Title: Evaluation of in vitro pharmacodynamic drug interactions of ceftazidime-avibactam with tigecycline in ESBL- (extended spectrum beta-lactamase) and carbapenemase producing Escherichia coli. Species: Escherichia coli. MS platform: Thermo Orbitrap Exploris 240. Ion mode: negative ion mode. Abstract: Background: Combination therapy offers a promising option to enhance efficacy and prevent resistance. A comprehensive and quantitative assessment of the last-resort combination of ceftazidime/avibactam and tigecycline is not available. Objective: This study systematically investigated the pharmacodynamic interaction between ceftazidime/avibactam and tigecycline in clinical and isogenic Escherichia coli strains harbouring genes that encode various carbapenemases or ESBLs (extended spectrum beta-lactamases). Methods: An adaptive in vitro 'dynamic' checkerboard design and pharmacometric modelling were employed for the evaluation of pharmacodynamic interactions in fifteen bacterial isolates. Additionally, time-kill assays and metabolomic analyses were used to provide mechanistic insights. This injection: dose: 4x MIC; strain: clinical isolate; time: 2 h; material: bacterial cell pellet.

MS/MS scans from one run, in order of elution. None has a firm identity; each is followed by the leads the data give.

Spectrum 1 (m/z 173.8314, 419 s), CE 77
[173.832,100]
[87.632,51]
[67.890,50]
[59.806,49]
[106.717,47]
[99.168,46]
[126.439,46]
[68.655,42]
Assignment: Likely inorganic or metal-containing ion. This scan alone may not settle the call.

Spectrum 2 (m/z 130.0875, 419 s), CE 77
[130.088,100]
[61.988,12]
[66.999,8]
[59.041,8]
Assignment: Ion formula C6H12NO2-; adduct and structure open.

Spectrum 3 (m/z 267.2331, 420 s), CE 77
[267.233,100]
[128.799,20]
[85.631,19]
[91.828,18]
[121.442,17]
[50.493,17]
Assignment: Tentative composition C17H31O2-. This scan alone may not settle the call.

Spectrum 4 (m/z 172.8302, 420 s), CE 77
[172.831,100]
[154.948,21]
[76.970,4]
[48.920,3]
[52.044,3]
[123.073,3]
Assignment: Likely inorganic or metal-containing ion.

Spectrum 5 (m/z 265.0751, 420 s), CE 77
[59.014,100] [C2H3O2-]
[197.331,19]
[121.088,17] [C5H13O3-]
[136.290,17]
[95.002,17]
[85.459,13]
Assignment: Likely formula C10H18O6S ([M-H]-, ion C10H17O6S-). This scan alone may not settle the call.

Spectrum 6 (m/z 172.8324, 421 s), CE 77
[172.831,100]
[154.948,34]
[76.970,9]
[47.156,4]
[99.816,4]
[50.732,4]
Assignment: Likely inorganic or metal-containing ion. This scan alone may not settle the call.

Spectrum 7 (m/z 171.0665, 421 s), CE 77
[127.077,100] [C7H11O2- loss of CO2]
[171.067,20] [precursor]
[55.241,8]
[80.847,8]
Assignment: Likely formula C8H12O4 ([M-H]-, ion C8H11O4-). This scan alone may not settle the call. The spectrum may be mixed.
Chance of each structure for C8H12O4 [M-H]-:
  1,4-Cyclohexanedicarboxylic acid, O=C(O)C1CCC(C(=O)O)CC1 (0.32)
  other (0.68)

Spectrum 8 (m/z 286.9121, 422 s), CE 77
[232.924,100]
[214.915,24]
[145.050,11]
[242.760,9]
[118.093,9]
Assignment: Likely inorganic or metal-containing ion.

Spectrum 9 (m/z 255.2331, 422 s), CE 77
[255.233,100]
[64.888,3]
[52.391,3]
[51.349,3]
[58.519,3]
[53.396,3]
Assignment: Ion formula C16H31O2-; adduct and structure open. This scan alone may not settle the call.

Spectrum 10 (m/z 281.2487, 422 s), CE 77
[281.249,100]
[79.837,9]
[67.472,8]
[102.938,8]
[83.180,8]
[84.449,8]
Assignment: Ion formula C18H33O2-; adduct and structure open. This scan alone may not settle the call.

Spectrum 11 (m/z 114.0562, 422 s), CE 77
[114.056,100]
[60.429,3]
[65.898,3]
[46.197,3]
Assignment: Ion formula C5H8NO2-; adduct and structure open. This scan alone may not settle the call.

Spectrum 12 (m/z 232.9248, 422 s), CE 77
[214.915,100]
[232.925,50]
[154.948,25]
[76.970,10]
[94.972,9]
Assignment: Likely inorganic or metal-containing ion.

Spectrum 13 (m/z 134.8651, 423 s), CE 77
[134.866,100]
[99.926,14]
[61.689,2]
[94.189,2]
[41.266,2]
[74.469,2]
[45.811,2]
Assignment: Likely inorganic or metal-containing ion. This scan alone may not settle the call. The spectrum may be mixed.

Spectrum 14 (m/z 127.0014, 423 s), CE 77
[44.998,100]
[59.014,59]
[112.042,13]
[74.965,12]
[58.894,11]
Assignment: Probably not a sample metabolite as such: salt cluster ion, C3H4O4Na-.

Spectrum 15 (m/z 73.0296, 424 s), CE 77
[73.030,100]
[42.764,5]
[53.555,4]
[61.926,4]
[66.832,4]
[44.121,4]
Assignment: Ion formula C3H5O2-; adduct and structure open. This scan alone may not settle the call.

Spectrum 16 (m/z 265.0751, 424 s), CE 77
[59.014,100] [C2H3O2-]
[206.625,22]
[184.418,19]
[55.462,18]
[259.552,17]
[59.057,16]
Assignment: Likely formula C10H18O6S ([M-H]-, ion C10H17O6S-). This scan alone may not settle the call.

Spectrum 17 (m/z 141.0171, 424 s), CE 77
[59.014,100] [C2H3O2- loss of C2H3NaO2]
Assignment: Tentative composition C4H6NaO4-. This ion alone may not settle the call.

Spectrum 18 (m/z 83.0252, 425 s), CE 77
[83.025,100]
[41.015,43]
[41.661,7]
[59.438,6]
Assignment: Ion formula C3H3N2O-; adduct and structure open. This scan alone may not settle the call.
Chance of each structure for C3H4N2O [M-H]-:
  1,3-Dihydroimidazol-2-one, O=c1[nH]cc[nH]1 (0.10)
  other (0.90)

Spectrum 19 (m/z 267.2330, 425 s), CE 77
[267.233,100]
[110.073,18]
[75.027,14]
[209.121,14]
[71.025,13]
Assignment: Tentative composition C17H31O2-. The spectrum may be mixed.

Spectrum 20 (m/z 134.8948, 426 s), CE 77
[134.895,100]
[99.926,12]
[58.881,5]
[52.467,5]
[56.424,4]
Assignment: Likely inorganic or metal-containing ion. This scan alone may not settle the call. The spectrum may be mixed.

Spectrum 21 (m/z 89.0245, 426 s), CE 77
[89.025,100] [precursor]
[43.019,36] [C2H3O- loss of CH2O2]
[41.003,6] [C2HO- loss of CH4O2]
[41.273,6]
[53.552,5]
[69.331,5]
[53.432,5]
Assignment: Ion formula C3H5O3-; adduct and structure open.

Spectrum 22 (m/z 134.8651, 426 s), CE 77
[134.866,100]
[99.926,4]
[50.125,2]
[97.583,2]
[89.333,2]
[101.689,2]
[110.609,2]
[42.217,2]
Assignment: Likely inorganic or metal-containing ion. This scan alone may not settle the call. The spectrum may be mixed.
